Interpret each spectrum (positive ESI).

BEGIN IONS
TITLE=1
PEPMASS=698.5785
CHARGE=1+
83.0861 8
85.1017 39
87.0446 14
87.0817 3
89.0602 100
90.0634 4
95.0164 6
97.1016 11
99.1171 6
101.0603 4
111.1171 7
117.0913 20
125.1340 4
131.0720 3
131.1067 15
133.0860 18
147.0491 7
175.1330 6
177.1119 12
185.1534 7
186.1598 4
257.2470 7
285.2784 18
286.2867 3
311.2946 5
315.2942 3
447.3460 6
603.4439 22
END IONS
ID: C37H80NO10+; most likely C37H76O10 as [M+NH4]+. No structure assigned. Class: Organooxygen compounds. Confidence 0.79. Elutes at 6.3 min.
Assigned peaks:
m/z 83.0861 C6H11+
m/z 85.1017 C6H13+
m/z 87.0446 C4H7O2+
m/z 97.1016 C7H13+
m/z 99.1171 C7H15+
m/z 101.0603 C5H9O2+
m/z 111.1171 C8H15+
m/z 117.0913 C6H13O2+
m/z 131.1067 C7H15O2+
m/z 175.1330 C9H19O3+
m/z 185.1534 C11H21O2+
m/z 257.2470 C16H33O2+
m/z 285.2784 C18H37O2+
m/z 311.2946 C20H39O2+
Ranked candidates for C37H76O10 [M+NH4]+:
CCCCCCCCCCCCCCOCC(C)OCC(C)OCC(C)OCC(C)OCC(C)OCCOCCOCCOCCO (0.10)
other (0.90)

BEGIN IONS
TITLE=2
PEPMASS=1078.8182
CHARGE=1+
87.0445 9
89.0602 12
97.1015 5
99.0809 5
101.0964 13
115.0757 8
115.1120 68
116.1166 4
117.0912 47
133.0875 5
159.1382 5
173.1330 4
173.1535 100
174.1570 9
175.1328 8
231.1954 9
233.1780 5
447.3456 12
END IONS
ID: By mass alone: 117.0912 C6H13O2+, 115.1120 C7H15O+, 115.0757 C6H11O2+, 101.0964 C6H13O+, 99.0809 C6H11O+, 89.0602 C4H9O2+, 87.0445 C4H7O2+. Elutes at 6.3 min.

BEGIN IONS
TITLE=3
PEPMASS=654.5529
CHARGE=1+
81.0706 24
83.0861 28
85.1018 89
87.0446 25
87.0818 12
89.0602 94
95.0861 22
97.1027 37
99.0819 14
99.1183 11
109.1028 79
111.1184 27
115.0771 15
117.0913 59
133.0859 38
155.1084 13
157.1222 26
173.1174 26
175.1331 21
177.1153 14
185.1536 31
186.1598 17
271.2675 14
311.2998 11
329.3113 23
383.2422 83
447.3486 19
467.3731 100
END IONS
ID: Ion formula probably C35H76NO9+. Class: Organooxygen compounds. Confidence 0.79. Elutes at 6.4 min.
Assigned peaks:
m/z 81.0706 C6H9+
m/z 83.0861 C6H11+
m/z 85.1018 C6H13+
m/z 87.0446 C4H7O2+
m/z 95.0861 C7H11+
m/z 117.0913 C6H13O2+
m/z 157.1222 C9H17O2+
m/z 173.1174 C9H17O3+
m/z 175.1331 C9H19O3+
m/z 177.1153 C11H15NO+•
m/z 185.1536 C11H21O2+
Ranked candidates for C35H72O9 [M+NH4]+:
CCCCCCCCCCCCCCOCC(C)OCC(C)OCC(C)OCC(C)OCC(C)OCCOCCOCCO (0.24)
CCCCCCCCCCCCCCCOCC(C)OCC(C)OCC(C)OCC(C)OCCOCCOCCOCCO (0.12)
CCCCCCCCCCCCCOCC(C)OCC(C)OCC(C)OCC(C)OCC(C)OCC(C)OCCOCCO (0.04)
other (0.60)

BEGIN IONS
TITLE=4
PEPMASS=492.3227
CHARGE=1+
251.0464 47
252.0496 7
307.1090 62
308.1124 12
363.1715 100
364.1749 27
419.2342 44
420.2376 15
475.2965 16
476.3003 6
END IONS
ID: [M+NH4]+ of C28H43O4P; best candidate, uncertain: bis(2,4-ditert-butylphenyl) hydrogen phosphate, CC(C)(C)c1ccc(OP(=O)(O)Oc2ccc(C(C)(C)C)cc2C(C)(C)C)c(C(C)(C)C)c1. Class: Organic phosphoric acids and derivatives. Confidence 0.64. Elutes at 6.4 min.
Assigned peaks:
m/z 251.0464 C12H12O4P+
m/z 307.1090 C16H20O4P+
m/z 363.1715 C20H28O4P+
m/z 419.2342 C24H36O4P+ loss of C4H11N
m/z 475.2965 C28H44O4P+ loss of NH3
Ranked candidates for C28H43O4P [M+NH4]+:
bis(2,4-ditert-butylphenyl) hydrogen phosphate, CC(C)(C)c1ccc(OP(=O)(O)Oc2ccc(C(C)(C)C)cc2C(C)(C)C)c(C(C)(C)C)c1 (0.64)
bis(2,6-ditert-butylphenyl) hydrogen phosphate, CC(C)(C)c1cccc(C(C)(C)C)c1OP(=O)(O)Oc1c(C(C)(C)C)cccc1C(C)(C)C (0.04)
bis(3,5-ditert-butylphenyl) hydrogen phosphate, CC(C)(C)c1cc(OP(=O)(O)Oc2cc(C(C)(C)C)cc(C(C)(C)C)c2)cc(C(C)(C)C)c1 (0.03)
other (0.29)

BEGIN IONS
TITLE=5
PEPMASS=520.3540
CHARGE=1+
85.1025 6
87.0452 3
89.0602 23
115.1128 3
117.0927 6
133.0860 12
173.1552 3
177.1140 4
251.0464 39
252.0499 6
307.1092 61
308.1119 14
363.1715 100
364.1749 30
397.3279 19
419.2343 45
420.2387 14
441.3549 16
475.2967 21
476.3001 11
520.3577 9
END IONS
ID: [M+NH4]+ of C30H47O4P; best candidate, uncertain: bis(2,4-ditert-butylphenyl) ethyl phosphate, CCOP(=O)(Oc1ccc(C(C)(C)C)cc1C(C)(C)C)Oc1ccc(C(C)(C)C)cc1C(C)(C)C. Confidence 0.65. Elutes at 6.4 min.
Assigned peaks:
m/z 251.0464 C12H12O4P+
m/z 307.1092 C16H20O4P+
m/z 363.1715 C20H28O4P+
m/z 419.2343 C24H36O4P+
m/z 475.2967 C28H44O4P+ loss of C2H7N
m/z 520.3577 precursor
Ranked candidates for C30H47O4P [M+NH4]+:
bis(2,4-ditert-butylphenyl) ethyl phosphate, CCOP(=O)(Oc1ccc(C(C)(C)C)cc1C(C)(C)C)Oc1ccc(C(C)(C)C)cc1C(C)(C)C (0.65)
other (0.35)

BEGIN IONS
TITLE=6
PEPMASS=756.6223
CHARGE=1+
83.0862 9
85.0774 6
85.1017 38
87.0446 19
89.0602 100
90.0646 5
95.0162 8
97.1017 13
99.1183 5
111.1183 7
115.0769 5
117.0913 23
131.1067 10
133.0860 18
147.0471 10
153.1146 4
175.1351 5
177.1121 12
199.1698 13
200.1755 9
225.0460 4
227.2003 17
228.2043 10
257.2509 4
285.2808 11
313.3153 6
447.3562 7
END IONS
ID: Ion formula probably C40H86NO11+. Confidence 0.54. Elutes at 6.4 min.
Assigned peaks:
m/z 83.0862 C6H11+
m/z 85.1017 C6H13+
m/z 87.0446 C4H7O2+
m/z 97.1017 C7H13+
m/z 117.0913 C6H13O2+
m/z 131.1067 C7H15O2+
m/z 199.1698 C12H23O2+
m/z 227.2003 C14H27O2+

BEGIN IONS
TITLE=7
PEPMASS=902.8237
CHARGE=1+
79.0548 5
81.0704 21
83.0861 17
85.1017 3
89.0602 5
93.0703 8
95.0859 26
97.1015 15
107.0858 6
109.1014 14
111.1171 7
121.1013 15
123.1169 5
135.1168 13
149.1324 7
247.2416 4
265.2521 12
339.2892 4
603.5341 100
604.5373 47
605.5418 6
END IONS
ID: By mass alone: 149.1324 C11H17+, 135.1168 C10H15+, 121.1013 C9H13+, 111.1171 C8H15+, 109.1014 C8H13+, 107.0858 C8H11+, 97.1015 C7H13+, 95.0859 C7H11+, 93.0703 C7H9+, 83.0861 C6H11+, 81.0704 C6H9+. Elutes at 6.5 min.

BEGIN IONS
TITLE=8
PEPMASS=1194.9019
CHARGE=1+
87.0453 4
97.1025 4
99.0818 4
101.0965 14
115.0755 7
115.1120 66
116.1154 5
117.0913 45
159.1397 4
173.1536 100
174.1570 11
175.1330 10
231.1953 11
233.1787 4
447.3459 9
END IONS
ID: By mass alone: 117.0913 C6H13O2+, 115.1120 C7H15O+, 115.0755 C6H11O2+, 101.0965 C6H13O+. Elutes at 6.5 min.

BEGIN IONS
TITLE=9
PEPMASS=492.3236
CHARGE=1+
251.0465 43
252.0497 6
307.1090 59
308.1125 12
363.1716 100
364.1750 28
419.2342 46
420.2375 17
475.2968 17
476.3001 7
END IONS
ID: [M+NH4]+ of C28H43O4P; best candidate, uncertain: bis(2,4-ditert-butylphenyl) hydrogen phosphate, CC(C)(C)c1ccc(OP(=O)(O)Oc2ccc(C(C)(C)C)cc2C(C)(C)C)c(C(C)(C)C)c1. Class: Organic phosphoric acids and derivatives. Confidence 0.64. Elutes at 6.5 min.
Assigned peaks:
m/z 251.0465 C12H12O4P+
m/z 307.1090 C16H20O4P+
m/z 363.1716 C20H28O4P+
m/z 419.2342 C24H36O4P+ loss of C4H11N
m/z 475.2968 C28H44O4P+ loss of NH3
Ranked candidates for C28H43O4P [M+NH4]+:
bis(2,4-ditert-butylphenyl) hydrogen phosphate, CC(C)(C)c1ccc(OP(=O)(O)Oc2ccc(C(C)(C)C)cc2C(C)(C)C)c(C(C)(C)C)c1 (0.64)
bis(2,6-ditert-butylphenyl) hydrogen phosphate, CC(C)(C)c1cccc(C(C)(C)C)c1OP(=O)(O)Oc1c(C(C)(C)C)cccc1C(C)(C)C (0.04)
bis(3,5-ditert-butylphenyl) hydrogen phosphate, CC(C)(C)c1cc(OP(=O)(O)Oc2cc(C(C)(C)C)cc(C(C)(C)C)c2)cc(C(C)(C)C)c1 (0.03)
other (0.29)

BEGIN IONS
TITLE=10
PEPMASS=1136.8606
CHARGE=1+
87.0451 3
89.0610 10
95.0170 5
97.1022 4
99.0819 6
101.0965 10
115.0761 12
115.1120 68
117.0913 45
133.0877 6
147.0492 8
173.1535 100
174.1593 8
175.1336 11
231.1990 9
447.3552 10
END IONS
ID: By mass alone: 117.0913 C6H13O2+, 115.1120 C7H15O+, 115.0761 C6H11O2+, 101.0965 C6H13O+. Elutes at 6.5 min.

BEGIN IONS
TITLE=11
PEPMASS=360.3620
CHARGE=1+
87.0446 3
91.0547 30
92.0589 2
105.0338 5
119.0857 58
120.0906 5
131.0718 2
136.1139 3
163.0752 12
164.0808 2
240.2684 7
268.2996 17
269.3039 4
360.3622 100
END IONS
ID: [M]+ of C25H46N; a weak lead is (4-ethylphenyl)methyl-dimethyl-tetradecylazanium, CCCCCCCCCCCCCC[N+](C)(C)Cc1ccc(CC)cc1 or something close to it. Class: Benzene and substituted derivatives. A better scan would help confirm this. Confidence 0.55. Elutes at 6.5 min.
Assigned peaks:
m/z 91.0547 C7H7+
m/z 119.0857 C9H11+
m/z 240.2684 C16H34N+
m/z 268.2996 C18H38N+ loss of C7H8
m/z 360.3622 precursor
Ranked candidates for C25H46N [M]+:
(4-ethylphenyl)methyl-dimethyl-tetradecylazanium, CCCCCCCCCCCCCC[N+](C)(C)Cc1ccc(CC)cc1 (0.55)
other (0.45)

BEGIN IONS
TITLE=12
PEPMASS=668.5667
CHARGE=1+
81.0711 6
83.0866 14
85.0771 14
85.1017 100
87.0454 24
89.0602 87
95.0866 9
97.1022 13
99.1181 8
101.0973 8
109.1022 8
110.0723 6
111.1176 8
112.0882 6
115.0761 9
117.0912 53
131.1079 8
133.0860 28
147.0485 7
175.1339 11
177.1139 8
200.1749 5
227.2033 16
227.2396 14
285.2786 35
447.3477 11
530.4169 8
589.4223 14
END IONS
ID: Ion formula probably C36H78NO9+. Confidence 0.56. Elutes at 6.6 min.
Assigned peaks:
m/z 83.0866 C6H11+
m/z 85.1017 C6H13+
m/z 95.0866 C7H11+
m/z 97.1022 C7H13+
m/z 109.1022 C8H13+
m/z 111.1176 C8H15+
m/z 115.0761 C6H11O2+
m/z 117.0912 C6H13O2+
m/z 175.1339 C9H19O3+
m/z 285.2786 C18H37O2+
Ranked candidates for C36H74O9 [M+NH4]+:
CCCCCCCCCCCCOCC(C)OCC(C)OCC(C)OCC(C)OCC(C)OCC(C)OCC(C)OCC(C)O (in silico) (0.12)
other (0.88)

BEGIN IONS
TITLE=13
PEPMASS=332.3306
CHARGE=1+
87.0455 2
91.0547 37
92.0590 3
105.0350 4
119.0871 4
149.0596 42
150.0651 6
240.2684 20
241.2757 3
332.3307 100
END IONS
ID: Ion formula C23H42N+; adduct and structure open. Class: Benzene and substituted derivatives. Confidence 1.00. Elutes at 6.6 min.
Assigned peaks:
m/z 91.0547 C7H7+
m/z 240.2684 C16H34N+ loss of C7H8
m/z 332.3307 precursor

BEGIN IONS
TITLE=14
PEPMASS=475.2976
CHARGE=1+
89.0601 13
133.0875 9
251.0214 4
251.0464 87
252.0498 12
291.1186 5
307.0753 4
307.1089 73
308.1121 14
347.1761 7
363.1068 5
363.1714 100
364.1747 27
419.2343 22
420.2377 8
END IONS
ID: C28H44O4P+; most likely C28H43O4P as [M+H]+. No structure assigned. Class: Organic phosphoric acids and derivatives. Confidence 0.90. Elutes at 6.6 min.
Assigned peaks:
m/z 251.0464 C12H12O4P+
m/z 307.1089 C16H20O4P+
m/z 347.1761 C20H28O3P+
m/z 363.1714 C20H28O4P+
m/z 419.2343 C24H36O4P+ loss of C4H8
Ranked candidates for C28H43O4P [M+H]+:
bis(2,4-ditert-butylphenyl) hydrogen phosphate, CC(C)(C)c1ccc(OP(=O)(O)Oc2ccc(C(C)(C)C)cc2C(C)(C)C)c(C(C)(C)C)c1 (0.30)
bis(2,6-ditert-butylphenyl) hydrogen phosphate, CC(C)(C)c1cccc(C(C)(C)C)c1OP(=O)(O)Oc1c(C(C)(C)C)cccc1C(C)(C)C (0.07)
CC(C)(C)CC(C)(C)c1ccc(OP(=O)(O)Oc2ccc(C(C)(C)CC(C)(C)C)cc2)cc1 (0.04)
bis(3,5-ditert-butylphenyl) hydrogen phosphate, CC(C)(C)c1cc(OP(=O)(O)Oc2cc(C(C)(C)C)cc(C(C)(C)C)c2)cc(C(C)(C)C)c1 (0.03)
other (0.56)

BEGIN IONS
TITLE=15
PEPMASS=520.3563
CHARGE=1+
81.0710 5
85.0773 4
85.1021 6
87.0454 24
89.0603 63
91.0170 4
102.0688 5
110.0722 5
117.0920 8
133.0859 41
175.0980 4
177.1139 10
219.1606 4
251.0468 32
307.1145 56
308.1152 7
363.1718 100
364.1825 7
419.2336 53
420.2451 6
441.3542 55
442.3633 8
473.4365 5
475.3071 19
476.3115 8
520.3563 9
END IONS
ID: Ion formula probably C30H51NO4P+. A better scan would help confirm this. Confidence 0.74. Elutes at 6.6 min.
Assigned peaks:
m/z 85.1021 C6H13+
m/z 251.0468 C12H12O4P+
m/z 363.1718 C20H28O4P+
m/z 419.2336 C24H36O4P+
m/z 520.3563 precursor

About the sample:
Listed for the study as a whole: Homo sapiens, environmental samples
MS platform: Orbitrap (Q-Exactive)
Preparation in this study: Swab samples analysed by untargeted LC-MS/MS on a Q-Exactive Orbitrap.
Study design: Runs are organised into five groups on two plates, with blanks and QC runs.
Material: swab
